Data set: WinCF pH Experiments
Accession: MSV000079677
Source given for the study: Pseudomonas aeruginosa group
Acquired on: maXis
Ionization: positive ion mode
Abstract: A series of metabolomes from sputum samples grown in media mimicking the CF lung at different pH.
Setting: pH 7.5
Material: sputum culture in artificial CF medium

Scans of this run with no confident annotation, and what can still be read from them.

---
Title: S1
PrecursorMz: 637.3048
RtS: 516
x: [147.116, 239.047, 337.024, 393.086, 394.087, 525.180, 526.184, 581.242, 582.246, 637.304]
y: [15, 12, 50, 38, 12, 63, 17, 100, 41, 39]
ion: ["C11H15+", "C11H12O4P+", null, "C15H23O8P2+", null, "C25H35O8P2+ (C8H16 lost)", null, "C29H43O8P2+ (C4H8 lost)", null, "C33H51O8P2+ precursor"]
Interpretation: Best ion formula, uncertain: C33H51O8P2+. Confidence 0.58.
Candidates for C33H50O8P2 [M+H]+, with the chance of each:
CC(C)(C)c1ccc(OP2(=O)OCC3(CO2)COP(=O)(Oc2ccc(C(C)(C)C)cc2C(C)(C)C)OC3)c(C(C)(C)C)c1 (0.47)
other (0.53)

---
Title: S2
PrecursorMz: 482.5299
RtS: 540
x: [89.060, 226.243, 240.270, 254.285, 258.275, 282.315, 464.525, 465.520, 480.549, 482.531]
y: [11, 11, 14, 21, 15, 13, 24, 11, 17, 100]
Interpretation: Composition C32H68NO+; not identified further. This scan alone may not settle the call.

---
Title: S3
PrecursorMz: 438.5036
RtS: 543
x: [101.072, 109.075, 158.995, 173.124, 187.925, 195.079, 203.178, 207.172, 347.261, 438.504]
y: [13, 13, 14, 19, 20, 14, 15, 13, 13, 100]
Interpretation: Best ion formula, uncertain: C30H64N+. This scan alone may not settle the call. Much of the strong signal is not assigned to this ion.

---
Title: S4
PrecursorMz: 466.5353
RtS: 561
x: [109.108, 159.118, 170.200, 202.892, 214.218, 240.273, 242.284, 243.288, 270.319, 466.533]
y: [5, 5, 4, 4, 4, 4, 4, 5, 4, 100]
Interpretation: Best ion formula, uncertain: C32H68N+.

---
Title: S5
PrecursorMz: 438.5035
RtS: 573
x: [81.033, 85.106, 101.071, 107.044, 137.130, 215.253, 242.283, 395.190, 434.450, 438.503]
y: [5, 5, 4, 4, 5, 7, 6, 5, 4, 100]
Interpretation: Best ion formula, uncertain: C30H64N+.

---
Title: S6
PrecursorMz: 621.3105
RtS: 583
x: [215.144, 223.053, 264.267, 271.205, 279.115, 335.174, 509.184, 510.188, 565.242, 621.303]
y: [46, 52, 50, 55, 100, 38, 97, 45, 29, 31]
ion: ["C15H19O+", null, null, "C19H27O+", null, "C12H33O6P2+", "C25H35O7P2+ (C8H16 lost)", null, null, "C33H51O7P2+ precursor"]
Interpretation: Likely formula C33H50O7P2 ([M+H]+, ion C33H51O7P2+). This scan alone may not settle the call. Confidence 0.90.
Candidates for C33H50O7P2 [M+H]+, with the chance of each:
CC(C)(C)c1ccc(OP2OCC3(CO2)COP(=O)(Oc2ccc(C(C)(C)C)cc2C(C)(C)C)OC3)c(C(C)(C)C)c1 (0.12)
other (0.88)

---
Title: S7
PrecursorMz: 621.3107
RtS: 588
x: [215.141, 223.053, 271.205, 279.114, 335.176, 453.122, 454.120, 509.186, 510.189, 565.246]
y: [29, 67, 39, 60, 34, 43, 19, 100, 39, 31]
ion: [null, null, "C19H27O+", "C15H20O3P+", null, "C21H27O7P2+ (C12H24 lost)", null, "C25H35O7P2+ (C8H16 lost)", null, "C29H43O7P2+ (C4H8 lost)"]
Interpretation: Tentatively CC(C)(C)c1ccc(OP2OCC3(CO2)COP(=O)(Oc2ccc(C(C)(C)C)cc2C(C)(C)C)OC3)c(C(C)(C)C)c1 or a related isomer (C33H50O7P2, [M+H]+). Confidence 0.51.
Candidates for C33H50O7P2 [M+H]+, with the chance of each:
CC(C)(C)c1ccc(OP2OCC3(CO2)COP(=O)(Oc2ccc(C(C)(C)C)cc2C(C)(C)C)OC3)c(C(C)(C)C)c1 (0.35)
other (0.65)

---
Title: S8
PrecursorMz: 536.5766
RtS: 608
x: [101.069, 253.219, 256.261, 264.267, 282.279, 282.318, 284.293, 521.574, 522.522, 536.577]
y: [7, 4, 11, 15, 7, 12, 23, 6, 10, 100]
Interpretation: Best ion formula, uncertain: C36H74NO+.

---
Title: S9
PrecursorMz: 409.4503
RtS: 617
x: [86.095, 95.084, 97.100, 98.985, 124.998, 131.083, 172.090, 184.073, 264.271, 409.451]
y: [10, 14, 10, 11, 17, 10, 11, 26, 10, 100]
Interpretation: No confident formula. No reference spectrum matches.

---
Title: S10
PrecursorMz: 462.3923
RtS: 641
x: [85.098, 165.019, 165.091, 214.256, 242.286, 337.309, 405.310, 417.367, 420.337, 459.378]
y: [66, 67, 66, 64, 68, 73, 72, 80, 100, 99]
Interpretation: Best ion formula, uncertain: C27H53NNaO3+. Another ion of the same compound would help confirm this. Much of the strong signal is not assigned to this ion.

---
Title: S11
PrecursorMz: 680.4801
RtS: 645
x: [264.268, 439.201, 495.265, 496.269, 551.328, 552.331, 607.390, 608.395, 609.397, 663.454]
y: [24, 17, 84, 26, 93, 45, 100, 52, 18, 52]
ion: ["C18H34N+", "C26H32O4P+", "C30H40O4P+ (C12H27N lost)", null, "C34H48O4P+ (C8H19N lost)", null, "C38H56O4P+ (C4H11N lost)", "C38H57O4P+•", null, "C42H64O4P+ (NH3 lost)"]
Interpretation: Best ion formula, uncertain: C42H67NO4P+. Confidence 0.86.

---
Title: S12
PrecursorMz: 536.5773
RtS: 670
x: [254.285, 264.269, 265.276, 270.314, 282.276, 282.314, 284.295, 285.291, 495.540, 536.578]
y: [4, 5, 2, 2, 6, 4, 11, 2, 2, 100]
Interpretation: Best ion formula, uncertain: C36H74NO+.

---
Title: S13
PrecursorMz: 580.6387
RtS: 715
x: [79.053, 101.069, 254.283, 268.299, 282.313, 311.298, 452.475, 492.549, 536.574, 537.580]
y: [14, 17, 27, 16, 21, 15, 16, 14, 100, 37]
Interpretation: Best ion formula, uncertain: C39H82NO+.

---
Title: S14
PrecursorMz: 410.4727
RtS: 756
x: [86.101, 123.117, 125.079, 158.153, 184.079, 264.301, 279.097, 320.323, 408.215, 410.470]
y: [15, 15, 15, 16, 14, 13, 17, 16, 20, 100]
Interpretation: Best ion formula, uncertain: C28H60N+. This scan alone may not settle the call. Much of the strong signal is not assigned to this ion.

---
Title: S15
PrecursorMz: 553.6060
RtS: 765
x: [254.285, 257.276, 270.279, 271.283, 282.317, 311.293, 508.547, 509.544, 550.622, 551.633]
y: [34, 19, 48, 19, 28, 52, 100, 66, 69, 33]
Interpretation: Losses from the precursor: C2H7N to 508.547. No confident formula. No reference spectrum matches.

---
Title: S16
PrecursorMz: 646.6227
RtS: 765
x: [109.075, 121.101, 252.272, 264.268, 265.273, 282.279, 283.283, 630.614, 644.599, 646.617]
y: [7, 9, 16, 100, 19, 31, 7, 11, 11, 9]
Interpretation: Low-mass fragments fit 121.101 C9H13+, 109.075 C6H9N2+. No confident formula. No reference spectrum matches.

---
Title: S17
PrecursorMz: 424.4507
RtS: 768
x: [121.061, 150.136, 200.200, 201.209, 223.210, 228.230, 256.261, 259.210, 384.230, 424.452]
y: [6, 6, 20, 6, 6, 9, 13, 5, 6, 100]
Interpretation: Best ion formula, uncertain: C28H58NO+.

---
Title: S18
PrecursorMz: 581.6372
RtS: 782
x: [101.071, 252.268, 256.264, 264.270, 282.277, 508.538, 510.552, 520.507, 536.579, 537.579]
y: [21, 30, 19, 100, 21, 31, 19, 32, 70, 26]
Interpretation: Losses from the precursor: C2H7N to 536.579. Low-mass fragments fit 101.071 C4H9N2O+. No confident formula. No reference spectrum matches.
